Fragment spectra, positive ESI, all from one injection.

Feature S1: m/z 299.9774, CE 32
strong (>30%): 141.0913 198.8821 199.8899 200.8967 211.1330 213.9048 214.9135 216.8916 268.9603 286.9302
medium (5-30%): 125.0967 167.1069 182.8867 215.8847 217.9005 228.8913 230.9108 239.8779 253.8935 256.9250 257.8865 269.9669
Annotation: Likely inorganic or metal-containing ion. Estimated probability 0.80. Eluted at 1043 s.

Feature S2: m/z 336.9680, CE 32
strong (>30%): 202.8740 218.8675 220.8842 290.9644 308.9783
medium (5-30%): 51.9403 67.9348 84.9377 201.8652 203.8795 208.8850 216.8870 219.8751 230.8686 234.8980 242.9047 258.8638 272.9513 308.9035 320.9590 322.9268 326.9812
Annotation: Likely inorganic or metal-containing ion. Estimated probability 0.80. The spectrum may be mixed. Eluted at 1040 s.

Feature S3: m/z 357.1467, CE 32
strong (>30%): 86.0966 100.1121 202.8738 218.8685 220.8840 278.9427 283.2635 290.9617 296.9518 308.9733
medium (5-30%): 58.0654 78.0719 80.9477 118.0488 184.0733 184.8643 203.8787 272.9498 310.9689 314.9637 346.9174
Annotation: Low-mass fragments fit 100.1121 C6H14N+, 86.0966 C5H12N+, 58.0654 C3H8N+. No formula scored well. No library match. The spectrum may be mixed. Eluted at 1051 s.

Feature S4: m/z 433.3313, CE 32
strong (>30%): 57.0702 [C4H9+] 71.0858 [C5H11+] 85.1012 [C6H13+] 149.0234 [C8H5O3+]
medium (5-30%): 72.9288 80.9481 156.8450 260.1197 302.7944 307.0742 312.2863 433.3257
Annotation: Ion C27H45O4+, likely [M+H]+ of C27H44O4; structure open. Likely class: Benzene and substituted derivatives. Estimated probability 0.91. Eluted at 1042 s.
Possible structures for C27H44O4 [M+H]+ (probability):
- CC(C)CCCCCCCOC(=O)c1ccccc1C(=O)OCCCCCCC(C)C, p=0.14
- 2-O-decyl 1-O-nonyl benzene-1,2-dicarboxylate, CCCCCCCCCCOC(=O)c1ccccc1C(=O)OCCCCCCCCC, p=0.09
- none of these, p=0.77

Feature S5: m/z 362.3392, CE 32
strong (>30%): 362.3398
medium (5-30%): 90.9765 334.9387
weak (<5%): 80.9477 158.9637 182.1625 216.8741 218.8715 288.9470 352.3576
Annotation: Ion formula C22H45NNaO+; adduct and structure open. Another ion of the same compound would help confirm this. Eluted at 1046 s.

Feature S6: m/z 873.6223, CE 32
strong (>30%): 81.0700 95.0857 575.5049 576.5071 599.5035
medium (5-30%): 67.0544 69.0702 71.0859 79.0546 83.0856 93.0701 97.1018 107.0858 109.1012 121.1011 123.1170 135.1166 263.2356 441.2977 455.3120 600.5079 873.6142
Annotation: Low-mass fragments fit 135.1166 C10H15+, 123.1170 C9H15+, 121.1011 C9H13+, 109.1012 C8H13+, 107.0858 C8H11+, 97.1018 C7H13+, 95.0857 C7H11+, 93.0701 C7H9+, 83.0856 C6H11+, 81.0700 C6H9+, 79.0546 C6H7+, 71.0859 C5H11+, 69.0702 C5H9+, 67.0544 C5H7+. No formula scored well. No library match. Eluted at 1042 s.

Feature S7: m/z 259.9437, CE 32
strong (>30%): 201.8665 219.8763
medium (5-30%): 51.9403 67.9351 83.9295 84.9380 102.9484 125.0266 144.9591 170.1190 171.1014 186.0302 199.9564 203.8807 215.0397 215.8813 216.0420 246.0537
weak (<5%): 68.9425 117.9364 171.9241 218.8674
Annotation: Likely inorganic or metal-containing ion. Estimated probability 0.80. Eluted at 1043 s.

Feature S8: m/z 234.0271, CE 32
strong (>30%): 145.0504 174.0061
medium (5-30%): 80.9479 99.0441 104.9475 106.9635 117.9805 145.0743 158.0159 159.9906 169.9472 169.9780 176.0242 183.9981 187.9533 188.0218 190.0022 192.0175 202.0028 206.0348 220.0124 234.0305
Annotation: Neutral losses: C2H2O to 192.0175, CH2O2 to 188.0218, C2H4O2 to 174.0061. Low-mass fragments fit 99.0441 C5H7O2+. No formula scored well. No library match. Eluted at 1050 s.

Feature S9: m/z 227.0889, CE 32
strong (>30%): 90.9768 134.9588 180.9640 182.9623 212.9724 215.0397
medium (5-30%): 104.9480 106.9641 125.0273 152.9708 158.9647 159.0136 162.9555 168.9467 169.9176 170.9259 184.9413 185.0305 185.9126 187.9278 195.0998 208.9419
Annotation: Likely inorganic or metal-containing ion. Estimated probability 0.80. The spectrum may be mixed. Eluted at 1046 s.

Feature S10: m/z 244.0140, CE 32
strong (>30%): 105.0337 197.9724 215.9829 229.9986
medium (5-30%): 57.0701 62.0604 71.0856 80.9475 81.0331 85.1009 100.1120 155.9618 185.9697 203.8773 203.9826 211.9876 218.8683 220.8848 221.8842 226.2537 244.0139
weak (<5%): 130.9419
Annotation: Neutral losses: C2H4 to 215.9829, C2H6O to 197.9724. Low-mass fragments fit 62.0604 C2H8NO+. No formula scored well. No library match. The spectrum may be mixed. Eluted at 1052 s.

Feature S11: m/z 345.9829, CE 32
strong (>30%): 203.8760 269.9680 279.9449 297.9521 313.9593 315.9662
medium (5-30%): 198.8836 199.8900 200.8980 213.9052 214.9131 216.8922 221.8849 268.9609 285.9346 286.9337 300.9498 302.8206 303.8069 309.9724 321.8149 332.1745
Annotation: Likely inorganic or metal-containing ion. Estimated probability 0.80. The spectrum may be mixed. Eluted at 1046 s.

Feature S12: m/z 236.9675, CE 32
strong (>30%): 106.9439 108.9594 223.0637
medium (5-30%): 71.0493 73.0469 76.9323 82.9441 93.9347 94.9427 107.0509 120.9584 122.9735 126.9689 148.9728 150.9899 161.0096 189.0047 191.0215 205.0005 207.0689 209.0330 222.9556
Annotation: Reads as iron adduct ion (FeC4H6N4O3Na+). Estimated probability 0.89. The spectrum may be mixed. Eluted at 1052 s.

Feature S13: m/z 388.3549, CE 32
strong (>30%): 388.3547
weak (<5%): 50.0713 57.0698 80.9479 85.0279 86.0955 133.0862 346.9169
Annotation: Ion formula C24H47NNaO+; adduct and structure open. Another ion of the same compound would help confirm this. Eluted at 1050 s.

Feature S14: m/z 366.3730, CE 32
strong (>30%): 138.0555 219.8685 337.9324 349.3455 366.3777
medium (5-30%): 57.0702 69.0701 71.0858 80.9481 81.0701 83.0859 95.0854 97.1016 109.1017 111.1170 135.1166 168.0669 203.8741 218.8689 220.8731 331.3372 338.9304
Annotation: Neutral losses: NH3 to 349.3455, H2O + NH3 to 331.3372. Low-mass fragments fit 138.0555 C7H8NO2+, 135.1166 C10H15+, 111.1170 C8H15+, 109.1017 C8H13+, 97.1016 C7H13+, 95.0854 C7H11+, 83.0859 C6H11+, 81.0701 C6H9+, 71.0858 C5H11+, 69.0701 C5H9+, 57.0702 C4H9+. No formula scored well. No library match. Eluted at 1050 s.

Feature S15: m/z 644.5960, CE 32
strong (>30%): 644.5955 [C40H79NNaO3+ (precursor)]
weak (<5%): 126.0556 [C6H8NO2+] 161.1335 [C12H17+]
Annotation: A weak lead: Cer 40:1;O2, C40H79NO3, [M+Na]+. Another ion of the same compound would help confirm this. Estimated probability 0.63. Eluted at 1050 s.

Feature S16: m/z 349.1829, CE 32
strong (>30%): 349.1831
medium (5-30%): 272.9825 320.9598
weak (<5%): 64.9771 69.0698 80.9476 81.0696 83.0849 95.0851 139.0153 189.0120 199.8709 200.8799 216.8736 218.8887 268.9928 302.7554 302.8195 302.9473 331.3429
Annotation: Low-mass fragments fit 95.0851 C7H11+, 81.0696 C6H9+, 69.0698 C5H9+. No formula scored well. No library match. The spectrum may be mixed. Eluted at 1049 s.

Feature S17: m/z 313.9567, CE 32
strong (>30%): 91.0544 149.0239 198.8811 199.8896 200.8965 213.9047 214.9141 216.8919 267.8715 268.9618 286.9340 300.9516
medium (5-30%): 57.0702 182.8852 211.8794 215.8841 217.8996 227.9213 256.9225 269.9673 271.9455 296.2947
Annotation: Likely inorganic or metal-containing ion. Estimated probability 0.80. The spectrum may be mixed. Eluted at 1046 s.

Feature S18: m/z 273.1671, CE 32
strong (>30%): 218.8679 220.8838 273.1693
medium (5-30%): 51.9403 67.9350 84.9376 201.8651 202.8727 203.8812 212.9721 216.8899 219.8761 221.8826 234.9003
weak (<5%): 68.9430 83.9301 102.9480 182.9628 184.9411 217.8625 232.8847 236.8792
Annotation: Likely inorganic or metal-containing ion. Estimated probability 0.80. The spectrum may be mixed. Eluted at 1049 s.

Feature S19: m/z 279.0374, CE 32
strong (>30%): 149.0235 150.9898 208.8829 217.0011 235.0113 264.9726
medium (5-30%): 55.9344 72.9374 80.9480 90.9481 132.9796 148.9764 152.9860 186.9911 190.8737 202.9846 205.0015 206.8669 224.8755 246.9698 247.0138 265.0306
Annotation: Formula candidates: C8H12N2O7P+ (44% of fragment height). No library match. The spectrum may be mixed. Eluted at 1040 s.

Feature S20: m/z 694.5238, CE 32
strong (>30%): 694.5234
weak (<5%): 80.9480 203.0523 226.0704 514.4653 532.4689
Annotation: Ion formula C38H73NNaO8+; adduct and structure open. Another ion of the same compound would help confirm this. Eluted at 1041 s.

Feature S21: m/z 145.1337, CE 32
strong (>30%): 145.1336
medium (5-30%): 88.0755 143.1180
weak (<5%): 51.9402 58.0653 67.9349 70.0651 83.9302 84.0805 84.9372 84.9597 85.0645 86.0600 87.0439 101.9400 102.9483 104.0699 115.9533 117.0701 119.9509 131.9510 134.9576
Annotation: Ion formula C7H17N2O+; adduct and structure open. Eluted at 1042 s.

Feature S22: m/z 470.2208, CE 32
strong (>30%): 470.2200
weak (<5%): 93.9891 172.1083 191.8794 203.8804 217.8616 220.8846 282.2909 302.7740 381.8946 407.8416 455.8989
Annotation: Ion formula C30H29N3NaO+; adduct and structure open. Another ion of the same compound would help confirm this. Eluted at 1041 s.

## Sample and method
Organism: Homo sapiens
Acquired on: Thermo Q Exactive HF-X Orbitrap
Sample: material: seminal plasma; clinical group: low semen quality; birth outcome: Live birth; seminal quality: LSQ; chromatography: Reversed phase; Acquity UPLC HSS T3 C18 (100 x 2.1mm, 1.8um)
Project: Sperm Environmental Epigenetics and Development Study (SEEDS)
